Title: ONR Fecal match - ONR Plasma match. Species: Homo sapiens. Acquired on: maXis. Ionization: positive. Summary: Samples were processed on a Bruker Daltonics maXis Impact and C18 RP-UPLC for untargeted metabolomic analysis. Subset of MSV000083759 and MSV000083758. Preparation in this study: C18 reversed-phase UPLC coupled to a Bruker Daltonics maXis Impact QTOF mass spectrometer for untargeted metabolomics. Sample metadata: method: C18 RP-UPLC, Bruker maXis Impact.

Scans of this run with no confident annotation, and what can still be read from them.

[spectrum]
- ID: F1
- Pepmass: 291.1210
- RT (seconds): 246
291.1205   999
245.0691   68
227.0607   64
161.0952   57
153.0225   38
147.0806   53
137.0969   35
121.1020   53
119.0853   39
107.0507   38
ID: By mass alone: 121.1020 C9H13+, 107.0507 C7H7O+.

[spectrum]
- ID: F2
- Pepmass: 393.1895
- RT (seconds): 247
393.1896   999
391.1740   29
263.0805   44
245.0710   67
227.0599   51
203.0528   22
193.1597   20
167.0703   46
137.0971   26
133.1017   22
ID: Composition C21H29O7+; not identified further. This scan alone may not settle the call.

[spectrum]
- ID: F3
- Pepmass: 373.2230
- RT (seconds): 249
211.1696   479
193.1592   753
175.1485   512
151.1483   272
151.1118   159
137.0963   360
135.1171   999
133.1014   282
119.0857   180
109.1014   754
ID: Likely formula C19H32O7 ([M+H]+, ion C19H33O7+). Class: Fatty Acyls.
Chance of each structure for C19H32O7 [M+H]+: 12% CC1=CC(=O)CC(C)(C)C1CCC(C)OC1OC(CO)C(O)C(O)C1O; 88% other
Peak assignments: 109.1014 C8H13+; 119.0857 C9H11+; 133.1014 C10H13+; 135.1171 C10H15+; 137.0963 C9H13O+; 151.1118 C10H15O+; 151.1483 C11H19+; 175.1485 C13H19+; 193.1592 C13H21O+; 211.1696 C13H23O2+

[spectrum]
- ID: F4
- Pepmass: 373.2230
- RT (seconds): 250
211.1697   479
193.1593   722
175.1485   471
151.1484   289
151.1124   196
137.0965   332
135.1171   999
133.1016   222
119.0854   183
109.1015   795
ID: Likely formula C19H32O7 ([M+H]+, ion C19H33O7+). Class: Fatty Acyls.
Chance of each structure for C19H32O7 [M+H]+: 12% CC1=CC(=O)CC(C)(C)C1CCC(C)OC1OC(CO)C(O)C(O)C1O; 88% other
Peak assignments: 109.1015 C8H13+; 119.0854 C9H11+; 133.1016 C10H13+; 135.1171 C10H15+; 137.0965 C9H13O+; 151.1124 C10H15O+; 151.1484 C11H19+; 175.1485 C13H19+; 193.1593 C13H21O+; 211.1697 C13H23O2+

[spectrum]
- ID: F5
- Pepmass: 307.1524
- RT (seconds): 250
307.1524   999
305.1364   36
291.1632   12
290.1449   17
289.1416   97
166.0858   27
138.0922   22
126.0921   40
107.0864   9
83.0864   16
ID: Likely formula C15H24O5 ([M+Na]+, ion C15H24NaO5+). This scan alone may not settle the call.
Peak assignments: 83.0864 C6H11+; 107.0864 C8H11+; 289.1416 C15H22NaO4+; 307.1524 C15H24NaO5+ (precursor)

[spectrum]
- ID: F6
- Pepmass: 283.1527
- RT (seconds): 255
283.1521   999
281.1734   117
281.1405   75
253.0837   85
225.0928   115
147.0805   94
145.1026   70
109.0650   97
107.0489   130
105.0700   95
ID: By mass alone: 145.1026 C11H13+.

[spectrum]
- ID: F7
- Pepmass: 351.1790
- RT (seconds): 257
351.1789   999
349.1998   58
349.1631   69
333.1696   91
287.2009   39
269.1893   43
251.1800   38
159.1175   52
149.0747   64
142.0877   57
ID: Likely formula C17H28O6 ([M+Na]+, ion C17H28NaO6+). This scan alone may not settle the call.
Peak assignments: 159.1175 C12H15+; 333.1696 C17H26NaO5+; 351.1789 C17H28NaO6+ (precursor)

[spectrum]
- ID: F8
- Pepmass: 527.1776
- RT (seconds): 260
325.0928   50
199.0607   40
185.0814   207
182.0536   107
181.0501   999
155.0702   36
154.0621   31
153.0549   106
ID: Tentatively COc1cc(C(=O)OCC2OC(Oc3cc(OC)c(OC)c(OC)c3)C(O)C(O)C2O)cc(OC)c1O or a related isomer (C24H30O13, [M+H]+). Class: Tannins.
Chance of each structure for C24H30O13 [M+H]+: 12% COc1cc(C(=O)OCC2OC(Oc3cc(OC)c(OC)c(OC)c3)C(O)C(O)C2O)cc(OC)c1O; 4% COc1cc(OC)c(OC2OC(COC(=O)c3cc(OC)c(O)c(OC)c3)C(O)C(O)C2O)c(OC)c1 (in silico); 84% other
Peak assignments: 153.0549 C8H9O3+; 181.0501 C9H9O4+; 185.0814 C9H13O4+; 199.0607 C9H11O5+; 325.0928 C15H17O8+

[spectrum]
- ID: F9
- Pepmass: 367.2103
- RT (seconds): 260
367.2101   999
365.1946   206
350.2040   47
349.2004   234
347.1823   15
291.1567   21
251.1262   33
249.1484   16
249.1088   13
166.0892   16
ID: Likely formula C18H32O6 ([M+Na]+, ion C18H32NaO6+).
Peak assignments: 249.1088 C12H18NaO4+; 251.1262 C12H20NaO4+; 291.1567 C15H24NaO4+; 349.2004 C18H30NaO5+; 367.2101 C18H32NaO6+ (precursor)

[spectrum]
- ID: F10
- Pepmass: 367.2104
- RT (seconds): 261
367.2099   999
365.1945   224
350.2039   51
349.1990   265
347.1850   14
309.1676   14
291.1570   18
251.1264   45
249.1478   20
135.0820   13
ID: Tentative composition C18H32NaO6+.
Chance of each structure for C18H32O6 [M+Na]+: 6% delta14-9-PhytoF, CCC(O)C=CC(O)C1CC(O)C(CCCCCCCC(=O)O)O1; 4% delta10-13-PhytoF, CCC1OC(C(O)C=CC(O)CCCCCCCC(=O)O)CC1O; 90% other
Peak assignments: 135.0820 C9H11O+; 251.1264 C12H20NaO4+; 291.1570 C15H24NaO4+; 309.1676 C15H26NaO5+; 349.1990 C18H30NaO5+; 367.2099 C18H32NaO6+ (precursor)

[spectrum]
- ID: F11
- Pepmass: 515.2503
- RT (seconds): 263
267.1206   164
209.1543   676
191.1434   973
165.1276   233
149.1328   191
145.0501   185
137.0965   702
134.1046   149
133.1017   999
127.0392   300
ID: Likely formula C25H38O11 ([M+H]+, ion C25H39O11+).
Peak assignments: 127.0392 C6H7O3+; 133.1017 C10H13+; 137.0965 C9H13O+; 145.0501 C6H9O4+; 149.1328 C11H17+; 165.1276 C11H17O+; 191.1434 C13H19O+; 209.1543 C13H21O2+

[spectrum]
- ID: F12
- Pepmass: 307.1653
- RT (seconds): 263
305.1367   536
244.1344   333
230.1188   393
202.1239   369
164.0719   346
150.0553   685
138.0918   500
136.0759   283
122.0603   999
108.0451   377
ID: Likely formula C16H22N2O4 ([M+H]+, ion C16H23N2O4+).
Peak assignments: 108.0451 C6H6NO+; 122.0603 C7H8NO+; 136.0759 C8H10NO+; 138.0918 C8H12NO+; 150.0553 C8H8NO2+; 164.0719 C9H10NO2+; 202.1239 C13H16NO+; 230.1188 C14H16NO2+; 244.1344 C15H18NO2+

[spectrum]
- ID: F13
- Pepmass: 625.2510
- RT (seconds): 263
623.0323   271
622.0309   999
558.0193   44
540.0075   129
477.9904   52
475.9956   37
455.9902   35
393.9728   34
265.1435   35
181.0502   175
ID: Tentative composition C30H41O14+. This scan alone may not settle the call. Some main peaks are unassigned, so the spectrum may be mixed.

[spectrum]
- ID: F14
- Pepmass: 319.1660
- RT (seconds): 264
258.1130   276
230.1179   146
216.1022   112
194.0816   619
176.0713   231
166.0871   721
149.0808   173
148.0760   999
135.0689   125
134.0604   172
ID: Likely formula C17H22N2O4 ([M+H]+, ion C17H23N2O4+).
Peak assignments: 134.0604 C8H8NO+; 148.0760 C9H10NO+; 166.0871 C9H12NO2+; 176.0713 C10H10NO2+; 194.0816 C10H12NO3+; 216.1022 C13H14NO2+; 230.1179 C14H16NO2+; 258.1130 C15H16NO3+

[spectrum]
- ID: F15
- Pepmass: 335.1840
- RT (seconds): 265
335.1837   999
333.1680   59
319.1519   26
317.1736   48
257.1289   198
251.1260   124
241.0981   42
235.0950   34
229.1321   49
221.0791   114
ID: Tentative composition C17H28NaO5+. This scan alone may not settle the call.
Chance of each structure for C17H28O5 [M+Na]+: 24% Arteether, CCOC1OC2OC3(C)CCC4C(C)CCC(C1C)C24OO3; 76% other
Peak assignments: 221.0791 C10H14NaO4+; 235.0950 C11H16NaO4+; 251.1260 C12H20NaO4+; 317.1736 C17H26NaO4+; 319.1519 C16H24NaO5+; 335.1837 C17H28NaO5+ (precursor)

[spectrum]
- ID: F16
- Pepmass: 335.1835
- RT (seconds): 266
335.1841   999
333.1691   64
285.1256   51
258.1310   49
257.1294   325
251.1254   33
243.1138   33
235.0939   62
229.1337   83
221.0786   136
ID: Tentative composition C17H28NaO5+. This scan alone may not settle the call.

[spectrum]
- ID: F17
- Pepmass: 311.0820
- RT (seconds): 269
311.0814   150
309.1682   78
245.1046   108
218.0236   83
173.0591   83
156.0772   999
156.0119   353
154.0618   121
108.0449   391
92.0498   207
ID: Likely Sulfadimethoxine, COc1cc(NS(=O)(=O)c2ccc(N)cc2)nc(OC)n1 (C12H14N4O4S, [M+H]+). Class: Benzene and substituted derivatives.
Chance of each structure for C12H14N4O4S [M+H]+: 78% Sulfadimethoxine, COc1cc(NS(=O)(=O)c2ccc(N)cc2)nc(OC)n1; 9% sulphamoprine, COc1cc(OC)nc(NS(=O)(=O)c2ccc(N)cc2)n1; 5% Sulfadoxine, COc1ncnc(NS(=O)(=O)c2ccc(N)cc2)c1OC; 8% other
Peak assignments: 92.0498 C6H6N+; 108.0449 C6H6NO+; 154.0618 C6H8N3O2+; 156.0119 C6H6NO2S+; 156.0772 C6H10N3O2+; 218.0236 C6H8N3O4S+; 245.1046 C12H13N4O2+; 311.0814 C12H15N4O4S+ (precursor)

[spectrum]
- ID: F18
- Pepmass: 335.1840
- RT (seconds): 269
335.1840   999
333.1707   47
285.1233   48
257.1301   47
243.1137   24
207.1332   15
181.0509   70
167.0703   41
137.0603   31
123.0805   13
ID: Tentative composition C19H27O5+.

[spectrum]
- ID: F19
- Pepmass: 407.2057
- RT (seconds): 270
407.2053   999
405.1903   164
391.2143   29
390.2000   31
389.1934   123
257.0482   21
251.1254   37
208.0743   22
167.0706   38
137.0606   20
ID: Tentative composition C20H32NaO7+. This scan alone may not settle the call.
Peak assignments: 137.0606 C8H9O2+; 167.0706 C9H11O3+; 251.1254 C12H20NaO4+; 389.1934 C20H30NaO6+; 407.2053 C20H32NaO7+ (precursor)

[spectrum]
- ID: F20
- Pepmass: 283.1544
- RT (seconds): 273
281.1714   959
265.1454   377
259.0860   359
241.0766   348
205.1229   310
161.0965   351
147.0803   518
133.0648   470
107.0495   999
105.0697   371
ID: Tentative composition C15H23O5+. This scan alone may not settle the call.
Chance of each structure for C15H22O5 [M+H]+: 16% artemisinin, CC1CCC2C(C)C(=O)OC3OC4(C)CCC1C32OO4; 84% other
Peak assignments: 105.0697 C8H9+; 107.0495 C7H7O+; 133.0648 C9H9O+; 147.0803 C10H11O+; 161.0965 C11H13O+; 205.1229 C13H17O2+; 265.1454 C15H21O4+

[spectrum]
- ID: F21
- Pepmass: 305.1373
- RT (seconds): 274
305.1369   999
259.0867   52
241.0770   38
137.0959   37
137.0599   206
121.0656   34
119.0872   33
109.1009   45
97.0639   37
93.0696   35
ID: Tentative composition C15H22NaO5+.
Chance of each structure for C15H22O5 [M+Na]+: 15% Octyl gallate, CCCCCCCCOC(=O)c1cc(O)c(O)c(O)c1; 85% other
Peak assignments: 93.0696 C7H9+; 109.1009 C8H13+; 119.0872 C9H11+; 121.0656 C8H9O+; 137.0599 C8H9O2+; 137.0959 C9H13O+; 305.1369 C15H22NaO5+ (precursor)

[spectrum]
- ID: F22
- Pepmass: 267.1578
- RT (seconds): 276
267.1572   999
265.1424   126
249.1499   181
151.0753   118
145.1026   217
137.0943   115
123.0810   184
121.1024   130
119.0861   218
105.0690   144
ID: By mass alone: 119.0861 C9H11+. Tentative formulas, best first: C13H24NaO4+, score 0.16.

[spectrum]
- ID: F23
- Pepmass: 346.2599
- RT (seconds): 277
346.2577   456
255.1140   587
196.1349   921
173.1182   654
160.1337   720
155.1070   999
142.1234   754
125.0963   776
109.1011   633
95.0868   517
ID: Likely formula C18H35NO5 ([M+H]+, ion C18H36NO5+).
Peak assignments: 95.0868 C7H11+; 109.1011 C8H13+; 142.1234 C8H16NO+; 155.1070 C9H15O2+; 160.1337 C8H18NO2+; 173.1182 C9H17O3+; 346.2577 C18H36NO5+ (precursor)

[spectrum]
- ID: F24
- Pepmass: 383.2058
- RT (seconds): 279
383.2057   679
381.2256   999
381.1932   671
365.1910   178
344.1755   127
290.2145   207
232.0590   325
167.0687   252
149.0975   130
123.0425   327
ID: Tentative composition C18H32NaO7+. This scan alone may not settle the call.

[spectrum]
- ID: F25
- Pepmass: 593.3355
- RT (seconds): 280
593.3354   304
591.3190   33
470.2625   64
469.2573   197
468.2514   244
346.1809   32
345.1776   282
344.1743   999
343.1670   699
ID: Likely formula C33H44N4O6 ([M+H]+, ion C33H45N4O6+). Class: Tetrapyrroles and derivatives.
Chance of each structure for C33H44N4O6 [M+H]+: 12% CCC1=C(C)C(=O)NC1CC1=NC(=Cc2[nH]c(CC3NC(=O)C(CC)C3C)c(C)c2CCC(=O)O)C(CCC(=O)O)=C1C (in silico); 4% CCC=C(C)C(Cc1[nH]c(C=C2N=C(CC3NC(=O)C(C)=C3CC)C(C)=C2CCC(=O)O)c(CCC(=O)O)c1C)NC=O; 84% other
Peak assignments: 343.1670 C19H23N2O4+; 469.2573 C28H37O6+; 593.3354 C33H45N4O6+ (precursor)

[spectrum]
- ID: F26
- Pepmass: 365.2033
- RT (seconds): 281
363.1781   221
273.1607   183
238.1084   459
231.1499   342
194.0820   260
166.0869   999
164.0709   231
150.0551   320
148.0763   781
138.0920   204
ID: Unknown.

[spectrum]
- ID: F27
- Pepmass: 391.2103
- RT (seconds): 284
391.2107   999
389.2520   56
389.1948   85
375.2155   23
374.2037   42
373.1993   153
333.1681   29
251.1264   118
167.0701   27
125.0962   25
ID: Tentative composition C20H32NaO6+. This scan alone may not settle the call.
Peak assignments: 251.1264 C12H20NaO4+; 373.1993 C20H30NaO5+; 391.2107 C20H32NaO6+ (precursor)

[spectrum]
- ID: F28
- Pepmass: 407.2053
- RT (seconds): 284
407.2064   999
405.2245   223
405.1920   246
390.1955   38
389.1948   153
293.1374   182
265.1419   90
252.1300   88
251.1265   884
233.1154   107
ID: Tentative composition C20H32NaO7+.
Peak assignments: 233.1154 C12H18NaO3+; 251.1265 C12H20NaO4+; 265.1419 C13H22NaO4+; 389.1948 C20H30NaO6+; 407.2064 C20H32NaO7+ (precursor)

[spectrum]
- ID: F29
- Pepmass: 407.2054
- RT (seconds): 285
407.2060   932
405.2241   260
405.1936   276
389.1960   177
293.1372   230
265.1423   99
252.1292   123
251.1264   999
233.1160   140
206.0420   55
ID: Tentative composition C20H32NaO7+.
Peak assignments: 233.1160 C12H18NaO3+; 251.1264 C12H20NaO4+; 389.1960 C20H30NaO6+; 407.2060 C20H32NaO7+ (precursor)

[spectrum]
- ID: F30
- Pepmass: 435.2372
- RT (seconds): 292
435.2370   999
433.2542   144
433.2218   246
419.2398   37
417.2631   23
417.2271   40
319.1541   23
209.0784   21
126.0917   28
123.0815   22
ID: Tentative composition C22H36NaO7+. This scan alone may not settle the call.

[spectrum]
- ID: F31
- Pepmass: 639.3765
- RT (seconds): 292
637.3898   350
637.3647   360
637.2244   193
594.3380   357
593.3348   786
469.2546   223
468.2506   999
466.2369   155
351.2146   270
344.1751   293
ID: Likely formula C35H50N4O7 ([M+H]+, ion C35H51N4O7+). Class: Tetrapyrroles and derivatives.
Peak assignments: 466.2369 C26H32N3O5+; 468.2506 C26H34N3O5+; 593.3348 C33H45N4O6+

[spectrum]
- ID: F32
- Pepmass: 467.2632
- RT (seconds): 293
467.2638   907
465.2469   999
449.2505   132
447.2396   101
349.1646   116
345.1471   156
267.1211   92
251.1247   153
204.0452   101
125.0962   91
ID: Tentative composition C23H40NaO8+. This scan alone may not settle the call.

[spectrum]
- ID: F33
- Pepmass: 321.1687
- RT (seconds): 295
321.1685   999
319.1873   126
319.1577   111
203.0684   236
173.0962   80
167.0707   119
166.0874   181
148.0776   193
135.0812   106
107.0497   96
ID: Unassigned.

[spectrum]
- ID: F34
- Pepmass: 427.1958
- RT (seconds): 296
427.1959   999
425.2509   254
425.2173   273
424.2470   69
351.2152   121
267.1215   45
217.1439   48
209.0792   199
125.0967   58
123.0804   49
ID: No annotation.
